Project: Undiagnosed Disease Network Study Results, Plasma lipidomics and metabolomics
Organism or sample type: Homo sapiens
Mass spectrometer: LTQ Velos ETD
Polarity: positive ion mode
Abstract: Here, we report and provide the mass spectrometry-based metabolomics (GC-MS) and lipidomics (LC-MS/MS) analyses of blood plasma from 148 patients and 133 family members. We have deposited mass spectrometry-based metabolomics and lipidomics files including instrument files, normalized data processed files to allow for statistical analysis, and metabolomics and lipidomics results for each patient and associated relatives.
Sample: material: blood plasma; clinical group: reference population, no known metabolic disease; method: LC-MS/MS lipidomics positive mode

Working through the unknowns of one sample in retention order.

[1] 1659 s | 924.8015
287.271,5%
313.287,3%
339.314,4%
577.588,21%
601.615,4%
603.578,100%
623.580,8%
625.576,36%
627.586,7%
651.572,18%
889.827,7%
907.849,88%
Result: Ion formula C59H106NO6+; adduct and structure open. A better scan would help confirm this.

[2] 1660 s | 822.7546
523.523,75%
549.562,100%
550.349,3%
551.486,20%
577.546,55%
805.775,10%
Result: Ion formula C51H100NO6+; adduct and structure open. Class: Glycerolipids. A better scan would help confirm this. Estimated probability 0.93.
Peak assignments: 549.562 C37H73O2+

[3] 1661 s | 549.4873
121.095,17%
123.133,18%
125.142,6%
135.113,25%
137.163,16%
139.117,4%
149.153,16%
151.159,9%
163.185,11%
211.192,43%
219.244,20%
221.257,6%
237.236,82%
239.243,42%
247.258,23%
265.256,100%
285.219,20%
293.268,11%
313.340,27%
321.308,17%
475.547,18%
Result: Ion formula C35H65O4+; adduct and structure open. A better scan would help confirm this.

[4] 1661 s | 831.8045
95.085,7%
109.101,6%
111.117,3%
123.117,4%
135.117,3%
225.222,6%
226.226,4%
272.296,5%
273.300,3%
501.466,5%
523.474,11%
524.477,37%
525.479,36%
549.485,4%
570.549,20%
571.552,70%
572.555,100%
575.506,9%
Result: Fragments with one fitting formula: 109.101 C8H13+, 95.085 C7H11+.

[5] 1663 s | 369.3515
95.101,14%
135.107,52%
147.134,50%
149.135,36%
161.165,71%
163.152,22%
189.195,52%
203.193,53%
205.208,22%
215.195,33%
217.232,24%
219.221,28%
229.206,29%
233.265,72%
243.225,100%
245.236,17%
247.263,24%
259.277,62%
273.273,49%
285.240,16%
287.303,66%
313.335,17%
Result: Ion formula C27H45+; adduct and structure open. A better scan would help confirm this. Some main peaks are unassigned, so the spectrum may be mixed.

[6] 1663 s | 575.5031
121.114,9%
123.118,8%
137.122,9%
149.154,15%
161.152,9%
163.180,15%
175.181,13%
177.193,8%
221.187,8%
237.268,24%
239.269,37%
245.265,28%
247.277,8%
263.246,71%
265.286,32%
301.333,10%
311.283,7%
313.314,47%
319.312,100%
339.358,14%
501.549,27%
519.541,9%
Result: Ion formula probably C37H67O4+. A better scan would help confirm this. Some main peaks are unassigned, so the spectrum may be mixed.

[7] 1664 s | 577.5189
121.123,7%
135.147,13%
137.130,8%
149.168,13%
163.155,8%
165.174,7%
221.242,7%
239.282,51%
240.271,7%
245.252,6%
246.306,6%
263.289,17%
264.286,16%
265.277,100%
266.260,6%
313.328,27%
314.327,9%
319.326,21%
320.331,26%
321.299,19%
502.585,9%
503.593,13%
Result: Ion formula C37H69O4+; adduct and structure open. A better scan would help confirm this.

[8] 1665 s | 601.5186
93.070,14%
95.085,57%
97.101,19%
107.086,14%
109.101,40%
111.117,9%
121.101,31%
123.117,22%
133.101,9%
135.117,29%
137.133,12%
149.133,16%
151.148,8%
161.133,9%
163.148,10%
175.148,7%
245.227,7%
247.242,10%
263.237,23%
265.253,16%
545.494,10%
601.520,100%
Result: C39H69O4+; most likely C39H70O5 as [M+H-H2O]+. No structure assigned. Estimated probability 0.85.
Peak assignments: 601.520 C39H69O4+ precursor; 545.494 C36H65O3+ (loss of C3H4O); 265.253 C18H33O+; 263.237 C18H31O+; 247.242 C18H31+; 245.227 C18H29+; 175.148 C13H19+; 163.148 C12H19+; 161.133 C12H17+; 151.148 C11H19+; 149.133 C11H17+; 137.133 C10H17+; 135.117 C10H15+; 133.101 C10H13+; 123.117 C9H15+; 121.101 C9H13+; 111.117 C8H15+; 109.101 C8H13+; 107.086 C8H11+; 97.101 C7H13+; 95.085 C7H11+; 93.070 C7H9+

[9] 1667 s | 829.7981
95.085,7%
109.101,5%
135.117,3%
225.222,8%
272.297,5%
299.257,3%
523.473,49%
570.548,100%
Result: Fragments with one fitting formula: 109.101 C8H13+, 95.085 C7H11+.

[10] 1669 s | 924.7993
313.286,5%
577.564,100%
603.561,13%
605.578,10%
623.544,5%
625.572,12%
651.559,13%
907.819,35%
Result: Ion formula C59H106NO6+; adduct and structure open. A better scan would help confirm this.

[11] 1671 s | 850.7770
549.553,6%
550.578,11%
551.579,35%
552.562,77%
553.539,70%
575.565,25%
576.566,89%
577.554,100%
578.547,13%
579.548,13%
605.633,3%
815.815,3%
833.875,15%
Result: Ion formula probably C53H102NO6+. Class: Glycerolipids. What was isolated is the M+2 isotope of that ion. Estimated probability 0.88.

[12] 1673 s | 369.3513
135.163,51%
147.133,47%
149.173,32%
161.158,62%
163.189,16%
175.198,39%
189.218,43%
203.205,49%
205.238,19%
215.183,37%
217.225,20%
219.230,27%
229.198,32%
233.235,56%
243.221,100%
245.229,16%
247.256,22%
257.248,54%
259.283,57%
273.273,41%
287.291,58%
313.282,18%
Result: Ion formula probably C27H45+. A better scan would help confirm this. Some main peaks are unassigned, so the spectrum may be mixed.

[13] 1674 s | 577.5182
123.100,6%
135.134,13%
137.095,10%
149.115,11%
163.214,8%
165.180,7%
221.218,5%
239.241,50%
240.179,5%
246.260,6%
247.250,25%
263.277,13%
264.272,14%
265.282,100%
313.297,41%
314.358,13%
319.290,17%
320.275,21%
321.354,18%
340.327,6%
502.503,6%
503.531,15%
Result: Ion formula probably C37H69O4+. A better scan would help confirm this.

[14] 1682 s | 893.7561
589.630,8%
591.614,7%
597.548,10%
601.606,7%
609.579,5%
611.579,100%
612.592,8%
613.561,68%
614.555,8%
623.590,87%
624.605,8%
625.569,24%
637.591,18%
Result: Ion formula C56H102NaO6+; adduct and structure open. A better scan would help confirm this.

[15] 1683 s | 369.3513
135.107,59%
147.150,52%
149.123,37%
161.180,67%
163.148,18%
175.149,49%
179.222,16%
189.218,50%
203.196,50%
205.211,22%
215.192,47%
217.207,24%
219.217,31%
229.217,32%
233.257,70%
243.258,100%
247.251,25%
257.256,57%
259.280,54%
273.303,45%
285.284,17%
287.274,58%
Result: Ion formula probably C27H45+. A better scan would help confirm this. Some main peaks are unassigned, so the spectrum may be mixed.

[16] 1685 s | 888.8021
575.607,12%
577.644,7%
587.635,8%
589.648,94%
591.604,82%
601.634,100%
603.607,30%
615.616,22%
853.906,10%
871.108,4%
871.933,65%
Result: Ion formula probably C56H106NO6+.

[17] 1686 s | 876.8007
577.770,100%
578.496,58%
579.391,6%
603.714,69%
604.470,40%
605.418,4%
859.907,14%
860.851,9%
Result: Ion formula probably C55H106NO6+. A better scan would help confirm this.

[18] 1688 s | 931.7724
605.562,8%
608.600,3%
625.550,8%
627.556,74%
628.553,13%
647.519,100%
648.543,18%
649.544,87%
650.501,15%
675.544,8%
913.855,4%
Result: Ion formula C59H104NaO6+; adduct and structure open. Class: Glycerolipids. A better scan would help confirm this. Estimated probability 0.95.
Peak assignments: 649.544 C40H73O6+; 627.556 C38H75O6+; 605.562 C41H74NaO+

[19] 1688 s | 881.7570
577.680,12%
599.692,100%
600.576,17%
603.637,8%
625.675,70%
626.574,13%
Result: Ion formula C55H102NaO6+; adduct and structure open. A better scan would help confirm this.

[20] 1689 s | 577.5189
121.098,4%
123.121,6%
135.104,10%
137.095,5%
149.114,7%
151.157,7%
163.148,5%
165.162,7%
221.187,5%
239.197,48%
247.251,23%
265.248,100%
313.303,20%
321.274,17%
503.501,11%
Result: Ion formula probably C37H69O4+. A better scan would help confirm this. Some main peaks are unassigned, so the spectrum may be mixed.

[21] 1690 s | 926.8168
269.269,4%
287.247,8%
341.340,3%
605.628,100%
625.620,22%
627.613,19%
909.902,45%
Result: Ion formula probably C59H108NO6+. A better scan would help confirm this.

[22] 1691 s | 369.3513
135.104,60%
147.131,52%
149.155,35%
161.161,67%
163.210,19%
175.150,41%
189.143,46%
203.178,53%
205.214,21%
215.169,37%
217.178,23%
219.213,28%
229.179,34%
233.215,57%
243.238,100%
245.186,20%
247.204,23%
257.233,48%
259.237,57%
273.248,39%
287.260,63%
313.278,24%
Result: Ion formula probably C27H45+. A better scan would help confirm this. Some main peaks are unassigned, so the spectrum may be mixed.
